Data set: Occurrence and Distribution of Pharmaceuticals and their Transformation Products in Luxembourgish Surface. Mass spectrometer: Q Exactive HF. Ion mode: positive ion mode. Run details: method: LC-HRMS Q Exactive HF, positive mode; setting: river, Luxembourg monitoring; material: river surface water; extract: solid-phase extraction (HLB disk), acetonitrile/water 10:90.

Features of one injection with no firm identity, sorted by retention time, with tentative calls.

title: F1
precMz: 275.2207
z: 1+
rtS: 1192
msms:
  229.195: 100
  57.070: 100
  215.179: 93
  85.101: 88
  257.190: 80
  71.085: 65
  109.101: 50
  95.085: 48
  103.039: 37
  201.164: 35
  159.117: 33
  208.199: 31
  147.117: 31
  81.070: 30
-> By mass alone: 103.039 C4H7O3+, 85.101 C6H13+, 71.085 C5H11+, 57.070 C4H9+. Formula: undetermined. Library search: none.

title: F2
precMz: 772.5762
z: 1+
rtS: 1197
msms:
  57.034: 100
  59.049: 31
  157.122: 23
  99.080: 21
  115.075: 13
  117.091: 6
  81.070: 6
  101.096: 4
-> Ion C39H82NO13+, likely [M+NH4]+ of C39H78O13; structure open. Estimated probability 0.82.
Fragment ions: 157.122 C9H17O2+; 117.091 C6H13O2+; 115.075 C6H11O2+; 99.080 C6H11O+; 81.070 C6H9+; 59.049 C3H7O+; 57.034 C3H5O+
Candidates for C39H78O13 [M+NH4]+, with the chance of each: C=CCOCC(C)OCC(C)OCC(C)OCC(C)OCC(C)OCC(C)OCC(C)OCC(C)OCC(C)OCC(C)OCC(C)OCC(C)O (in silico) (0.13); C=CCOC(C)COC(C)COC(C)COC(C)COC(C)COC(C)COC(C)COC(C)COC(C)COC(C)COC(C)COC(C)CO (in silico) (0.06); not listed (0.81)

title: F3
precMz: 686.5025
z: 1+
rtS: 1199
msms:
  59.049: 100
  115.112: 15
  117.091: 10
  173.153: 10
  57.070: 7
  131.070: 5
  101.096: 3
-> By mass alone: 59.049 C3H7O+, 57.070 C4H9+. Candidate ion formulas, none certain: C34H72NO12+ (score 0.08, explains 96%). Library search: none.

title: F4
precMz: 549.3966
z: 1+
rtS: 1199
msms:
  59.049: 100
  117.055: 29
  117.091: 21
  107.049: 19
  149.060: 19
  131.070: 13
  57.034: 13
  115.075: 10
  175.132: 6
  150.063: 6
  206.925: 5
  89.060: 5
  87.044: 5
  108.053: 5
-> By mass alone: 117.055 C5H9O3+, 59.049 C3H7O+, 57.034 C3H5O+. Candidate ion formulas, none certain: C29H57O9+ (score 0.13, explains 90%). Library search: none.

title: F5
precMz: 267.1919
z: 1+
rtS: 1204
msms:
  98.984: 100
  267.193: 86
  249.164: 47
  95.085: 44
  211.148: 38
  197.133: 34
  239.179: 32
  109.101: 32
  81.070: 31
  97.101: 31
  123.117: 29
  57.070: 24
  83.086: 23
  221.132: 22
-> By mass alone: 97.101 C7H13+, 83.086 C6H11+, 57.070 C4H9+. Formula: undetermined. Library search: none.

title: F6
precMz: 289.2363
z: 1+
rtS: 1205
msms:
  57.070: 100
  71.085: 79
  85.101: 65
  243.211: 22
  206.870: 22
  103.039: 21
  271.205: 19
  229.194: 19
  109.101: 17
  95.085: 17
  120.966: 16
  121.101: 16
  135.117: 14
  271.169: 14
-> By mass alone: 103.039 C4H7O3+, 85.101 C6H13+, 71.085 C5H11+, 57.070 C4H9+. Candidate ion formulas, none certain: C16H33O4+ (score 0.25, explains 72%). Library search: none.

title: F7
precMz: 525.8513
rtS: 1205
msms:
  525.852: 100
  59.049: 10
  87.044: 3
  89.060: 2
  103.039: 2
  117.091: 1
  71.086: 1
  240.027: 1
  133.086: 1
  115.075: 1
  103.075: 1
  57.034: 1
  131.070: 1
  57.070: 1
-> By mass alone: 103.039 C4H7O3+, 89.060 C4H9O2+, 87.044 C4H7O2+, 71.086 C5H11+, 59.049 C3H7O+, 57.070 C4H9+, 57.034 C3H5O+. Commonly read as 89.060 (polyethylene glycol unit), though other structures fit. Formula: undetermined. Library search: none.

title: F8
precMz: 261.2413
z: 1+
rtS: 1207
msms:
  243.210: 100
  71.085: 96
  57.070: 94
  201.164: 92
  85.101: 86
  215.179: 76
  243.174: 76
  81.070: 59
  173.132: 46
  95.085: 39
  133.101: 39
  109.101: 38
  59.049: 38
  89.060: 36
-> Best ion formula, uncertain: C15H33O3+. This spectrum alone may not be enough to confirm it.

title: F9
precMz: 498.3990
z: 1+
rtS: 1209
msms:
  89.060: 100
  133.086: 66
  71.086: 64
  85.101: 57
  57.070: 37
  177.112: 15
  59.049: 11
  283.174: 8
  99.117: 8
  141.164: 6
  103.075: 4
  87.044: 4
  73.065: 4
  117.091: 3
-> Tentatively CCCCCCCCCCCOCCOCCOCCOCCOCCOCCOCCO or a related isomer (C25H52O8, [M+NH4]+). Class: Organooxygen compounds. Estimated probability 0.52.
Fragment ions: 283.174 C12H27O7+; 177.112 C8H17O4+; 141.164 C10H21+; 133.086 C6H13O3+; 103.075 C5H11O2+; 99.117 C7H15+; 89.060 C4H9O2+; 87.044 C4H7O2+; 85.101 C6H13+; 71.086 C5H11+; 59.049 C3H7O+; 57.070 C4H9+
Candidates for C25H52O8 [M+NH4]+, with the chance of each: CCCCCCCCCCOCC(C)OCCOCCOCCOCCOCCOCCO (0.30); CCCCCCCCCCCOCCOCCOCCOCCOCCOCCOCCO (0.12); not listed (0.58)

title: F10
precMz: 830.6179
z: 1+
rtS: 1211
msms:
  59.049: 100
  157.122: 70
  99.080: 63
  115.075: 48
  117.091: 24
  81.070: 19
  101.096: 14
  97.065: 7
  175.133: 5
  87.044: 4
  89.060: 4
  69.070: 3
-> Best ion formula, uncertain: C42H88NO14+. Estimated probability 0.55.
Fragment ions: 175.133 C9H19O3+; 157.122 C9H17O2+; 117.091 C6H13O2+; 115.075 C6H11O2+; 101.096 C6H13O+; 99.080 C6H11O+; 97.065 C6H9O+; 81.070 C6H9+; 59.049 C3H7O+

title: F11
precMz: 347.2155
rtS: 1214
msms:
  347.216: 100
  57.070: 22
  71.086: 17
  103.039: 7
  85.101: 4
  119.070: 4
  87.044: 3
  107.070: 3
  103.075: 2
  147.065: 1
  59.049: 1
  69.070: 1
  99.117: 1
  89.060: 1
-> By mass alone: 119.070 C5H11O3+, 107.070 C4H11O3+, 103.039 C4H7O3+, 87.044 C4H7O2+, 85.101 C6H13+, 71.086 C5H11+, 57.070 C4H9+. Candidate ion formulas, none certain: C16H31N2O6+ (score 0.21, explains 97%). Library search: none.

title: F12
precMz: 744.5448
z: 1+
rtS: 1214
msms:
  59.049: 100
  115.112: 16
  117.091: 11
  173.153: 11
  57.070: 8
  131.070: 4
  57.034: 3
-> Best ion formula, uncertain: C37H78NO13+. Estimated probability 0.51.
Fragment ions: 173.153 C10H21O2+; 131.070 C6H11O3+; 117.091 C6H13O2+; 115.112 C7H15O+; 59.049 C3H7O+; 57.070 C4H9+

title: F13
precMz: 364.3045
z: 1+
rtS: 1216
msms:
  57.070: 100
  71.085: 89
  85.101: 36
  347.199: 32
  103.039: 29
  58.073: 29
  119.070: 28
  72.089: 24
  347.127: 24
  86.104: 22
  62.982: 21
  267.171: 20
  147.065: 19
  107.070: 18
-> Best ion formula, uncertain: C19H42NO5+. Estimated probability 0.81.
Fragment ions: 147.065 C6H11O4+; 119.070 C5H11O3+; 107.070 C4H11O3+; 103.039 C4H7O3+; 85.101 C6H13+; 71.085 C5H11+; 57.070 C4H9+

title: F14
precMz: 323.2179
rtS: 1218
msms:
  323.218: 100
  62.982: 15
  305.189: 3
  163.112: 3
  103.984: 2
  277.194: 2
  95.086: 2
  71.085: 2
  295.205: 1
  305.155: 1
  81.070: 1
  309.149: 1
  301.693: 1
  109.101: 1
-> By mass alone: 109.101 C8H13+, 95.086 C7H11+, 81.070 C6H9+, 71.085 C5H11+. Formula: undetermined. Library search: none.

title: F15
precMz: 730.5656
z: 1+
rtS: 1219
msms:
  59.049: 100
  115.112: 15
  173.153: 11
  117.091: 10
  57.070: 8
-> Ion C37H80NO12+, likely [M+NH4]+ of C37H76O12; structure open. Estimated probability 0.88.
Fragment ions: 173.153 C10H21O2+; 117.091 C6H13O2+; 115.112 C7H15O+; 59.049 C3H7O+; 57.070 C4H9+
Candidates for C37H76O12 [M+NH4]+, with the chance of each: CCCCOCC(C)OCC(C)OCC(C)OCC(C)OCC(C)OCC(C)OCC(C)OCC(C)OCC(C)OCC(C)OCC(C)O (0.35); CCCCOC(C)COC(C)COC(C)COC(C)COC(C)COC(C)COC(C)COC(C)COC(C)COC(C)COC(C)CO (0.20); CCCCOCCCOCCCOCCCOCCCOCCCOCCCOCCCOCCCOCCCOCCCOCCCO (0.03); not listed (0.42)

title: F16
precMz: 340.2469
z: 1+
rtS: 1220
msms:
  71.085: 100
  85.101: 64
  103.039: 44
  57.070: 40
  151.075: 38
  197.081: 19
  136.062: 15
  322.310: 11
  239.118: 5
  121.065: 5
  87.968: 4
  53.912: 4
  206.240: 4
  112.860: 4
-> Ion C19H34NO4+, likely [M+NH4]+ of C19H30O4; structure open. Estimated probability 0.78.
Fragment ions: 197.081 C10H13O4+ (C9H21N lost); 151.075 C9H11O2+ (C10H23NO2 lost); 121.065 C8H9O+; 103.039 C4H7O3+; 85.101 C6H13+; 71.085 C5H11+; 57.070 C4H9+

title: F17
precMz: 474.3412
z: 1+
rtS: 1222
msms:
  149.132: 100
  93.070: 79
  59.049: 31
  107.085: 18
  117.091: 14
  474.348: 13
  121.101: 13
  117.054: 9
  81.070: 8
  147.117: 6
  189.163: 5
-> Best ion formula, uncertain: C25H48NO7+. Estimated probability 0.65.
Fragment ions: 474.348 C25H48NO7+ (precursor); 189.163 C14H21+; 149.132 C11H17+; 147.117 C11H15+; 121.101 C9H13+; 117.091 C6H13O2+; 117.054 C5H9O3+; 107.085 C8H11+; 93.070 C7H9+; 81.070 C6H9+; 59.049 C3H7O+

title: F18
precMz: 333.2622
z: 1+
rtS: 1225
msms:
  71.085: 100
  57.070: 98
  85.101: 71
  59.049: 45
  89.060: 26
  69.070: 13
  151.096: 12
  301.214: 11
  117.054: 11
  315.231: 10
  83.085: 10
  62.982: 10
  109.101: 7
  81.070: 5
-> Candidate ion formulas, none certain: C18H37O5+ (score 0.51, explains 83%). The first would be C18H36O5 as [M+H]+. Assuming C18H37O5+: main product ions: 151.096 C6H15O4+, 117.054 C5H9O3+, 109.101 C8H13+, 85.101 C6H13+, 83.085 C6H11+, 81.070 C6H9+, 71.085 C5H11+, 69.070 C5H9+, 59.049 C3H7O+, 57.070 C4H9+. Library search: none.

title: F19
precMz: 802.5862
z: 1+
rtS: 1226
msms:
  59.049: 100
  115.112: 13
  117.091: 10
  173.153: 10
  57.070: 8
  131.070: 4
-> Best ion formula, uncertain: C40H84NO14+. This ion alone may not settle the call. Estimated probability 0.59.
Fragment ions: 173.153 C10H21O2+; 117.091 C6H13O2+; 115.112 C7H15O+; 59.049 C3H7O+; 57.070 C4H9+

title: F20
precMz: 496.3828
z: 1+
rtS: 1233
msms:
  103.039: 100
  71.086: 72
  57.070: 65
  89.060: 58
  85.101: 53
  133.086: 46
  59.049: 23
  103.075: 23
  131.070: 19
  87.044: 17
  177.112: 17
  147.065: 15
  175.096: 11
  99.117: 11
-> Tentatively CCCCCCCCCCCCCOCCOCCOCCOCCOCCOCC(=O)O or a related isomer (C25H50O8, [M+NH4]+). Class: Carboxylic acids and derivatives. Estimated probability 0.60.
Fragment ions: 177.112 C8H17O4+; 175.096 C8H15O4+; 147.065 C6H11O4+; 133.086 C6H13O3+; 131.070 C6H11O3+; 103.075 C5H11O2+; 103.039 C4H7O3+; 99.117 C7H15+; 89.060 C4H9O2+; 87.044 C4H7O2+; 85.101 C6H13+; 71.086 C5H11+; 59.049 C3H7O+; 57.070 C4H9+
Candidates for C25H50O8 [M+NH4]+, with the chance of each: CCCCCCCCCCCCCOCCOCCOCCOCCOCCOCC(=O)O (0.60); not listed (0.40)

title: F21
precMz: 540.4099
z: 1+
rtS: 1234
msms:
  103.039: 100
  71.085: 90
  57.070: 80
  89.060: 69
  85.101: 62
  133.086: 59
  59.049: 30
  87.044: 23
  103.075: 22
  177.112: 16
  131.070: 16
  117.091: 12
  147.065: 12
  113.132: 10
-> Tentatively CCCCCCCCCCCCCOCCOCCOCCOCCOCCOCCOCC(=O)O or a related isomer (C27H54O9, [M+NH4]+). Estimated probability 0.68.
Fragment ions: 177.112 C8H17O4+; 147.065 C6H11O4+; 133.086 C6H13O3+; 131.070 C6H11O3+; 117.091 C6H13O2+; 113.132 C8H17+; 103.075 C5H11O2+; 103.039 C4H7O3+; 89.060 C4H9O2+; 87.044 C4H7O2+; 85.101 C6H13+; 71.085 C5H11+; 59.049 C3H7O+; 57.070 C4H9+
Candidates for C27H54O9 [M+NH4]+, with the chance of each: CCCCCCCCCCCCCOCCOCCOCCOCCOCCOCCOCC(=O)O (0.68); not listed (0.32)

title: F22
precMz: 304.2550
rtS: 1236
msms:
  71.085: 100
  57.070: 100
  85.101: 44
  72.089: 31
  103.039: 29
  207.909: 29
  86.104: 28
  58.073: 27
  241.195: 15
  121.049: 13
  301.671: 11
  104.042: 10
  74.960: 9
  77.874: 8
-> Ion C17H35O4+, likely [M+H]+ of C17H34O4; structure open. What was isolated is the M+1 isotope of that ion. Estimated probability 0.77.

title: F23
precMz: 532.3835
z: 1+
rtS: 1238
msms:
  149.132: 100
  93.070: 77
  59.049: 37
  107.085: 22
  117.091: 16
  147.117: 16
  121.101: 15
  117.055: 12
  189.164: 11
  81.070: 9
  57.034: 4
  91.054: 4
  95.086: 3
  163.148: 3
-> By mass alone: 149.132 C11H17+, 147.117 C11H15+, 121.101 C9H13+, 117.055 C5H9O3+, 107.085 C8H11+, 93.070 C7H9+, 81.070 C6H9+, 59.049 C3H7O+. Candidate ion formulas, none certain: C28H54NO8+ (score 0.45, explains 100%). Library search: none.

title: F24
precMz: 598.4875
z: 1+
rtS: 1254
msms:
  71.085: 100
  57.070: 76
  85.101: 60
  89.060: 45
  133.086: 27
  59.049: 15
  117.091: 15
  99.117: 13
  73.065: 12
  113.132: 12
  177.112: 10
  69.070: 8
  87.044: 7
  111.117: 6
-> Tentatively CCCCCCCCCCCCCCCOCCOCCOCCOCCOCCOCCOCCOCCO or a related isomer (C31H64O9, [M+NH4]+). Class: Organooxygen compounds. Estimated probability 0.62.
Fragment ions: 117.091 C6H13O2+; 113.132 C8H17+; 111.117 C8H15+; 99.117 C7H15+; 87.044 C4H7O2+; 85.101 C6H13+; 73.065 C4H9O+; 71.085 C5H11+; 69.070 C5H9+; 59.049 C3H7O+; 57.070 C4H9+
Candidates for C31H64O9 [M+NH4]+, with the chance of each: CCCCCCCCCCCCCCCOCCOCCOCCOCCOCCOCCOCCOCCO (0.62); not listed (0.38)

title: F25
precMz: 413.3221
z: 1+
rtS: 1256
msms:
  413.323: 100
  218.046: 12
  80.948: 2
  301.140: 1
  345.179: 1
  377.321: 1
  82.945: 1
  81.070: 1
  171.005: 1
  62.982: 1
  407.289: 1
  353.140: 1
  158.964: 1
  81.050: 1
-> Best ion formula, uncertain: C22H46NaO5+. This ion alone may not settle the call.

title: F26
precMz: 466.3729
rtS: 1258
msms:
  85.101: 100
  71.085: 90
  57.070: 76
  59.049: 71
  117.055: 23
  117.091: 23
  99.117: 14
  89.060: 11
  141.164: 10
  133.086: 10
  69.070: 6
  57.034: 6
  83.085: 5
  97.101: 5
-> Ion C24H52NO7+, likely [M+NH4]+ of C24H48O7; structure open. Estimated probability 0.80.
Fragment ions: 141.164 C10H21+; 117.091 C6H13O2+; 117.055 C5H9O3+; 99.117 C7H15+; 97.101 C7H13+; 85.101 C6H13+; 83.085 C6H11+; 71.085 C5H11+; 69.070 C5H9+; 59.049 C3H7O+; 57.070 C4H9+; 57.034 C3H5O+

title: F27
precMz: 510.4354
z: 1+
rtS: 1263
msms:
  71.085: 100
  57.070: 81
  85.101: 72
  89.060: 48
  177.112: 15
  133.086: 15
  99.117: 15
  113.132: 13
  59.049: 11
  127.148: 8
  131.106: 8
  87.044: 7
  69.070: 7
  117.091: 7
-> Tentatively CCCCCCCCCCCCCCCOCCOCCOCCOCCOCCOCCO or a related isomer (C27H56O7, [M+NH4]+). Class: Organooxygen compounds. Estimated probability 0.52.
Fragment ions: 131.106 C7H15O2+; 127.148 C9H19+; 117.091 C6H13O2+; 113.132 C8H17+; 99.117 C7H15+; 87.044 C4H7O2+; 85.101 C6H13+; 71.085 C5H11+; 69.070 C5H9+; 59.049 C3H7O+; 57.070 C4H9+
Candidates for C27H56O7 [M+NH4]+, with the chance of each: CCCCCCCCCCCCCCCOCCOCCOCCOCCOCCOCCO (0.36); CCCCCCCCCCCCOCCOCCOCCOCCOCCOCCOC(C)C (0.05); not listed (0.59)

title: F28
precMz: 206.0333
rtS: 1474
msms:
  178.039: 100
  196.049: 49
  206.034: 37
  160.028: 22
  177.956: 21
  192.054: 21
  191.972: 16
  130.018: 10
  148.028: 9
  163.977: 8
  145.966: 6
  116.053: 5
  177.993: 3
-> Reads as calcium adduct ion (CaC5H12NO5+). Estimated probability 0.64.

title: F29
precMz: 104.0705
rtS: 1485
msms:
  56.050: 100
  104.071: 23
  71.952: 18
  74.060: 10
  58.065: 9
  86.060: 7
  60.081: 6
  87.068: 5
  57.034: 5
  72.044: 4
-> Ion C4H10NO2+, likely [M+H]+ of C4H9NO2; structure open. Estimated probability 0.87.
Fragment ions: 104.071 C4H10NO2+ (precursor); 86.060 C4H8NO+ (H2O lost); 74.060 C3H8NO+ (CH2O lost); 72.044 C3H6NO+ (CH4O lost); 60.081 C3H10N+ (CO2 lost); 58.065 C3H8N+ (CH2O2 lost); 57.034 C3H5O+ (CH5NO lost); 56.050 C3H6N+ (CH4O2 lost)
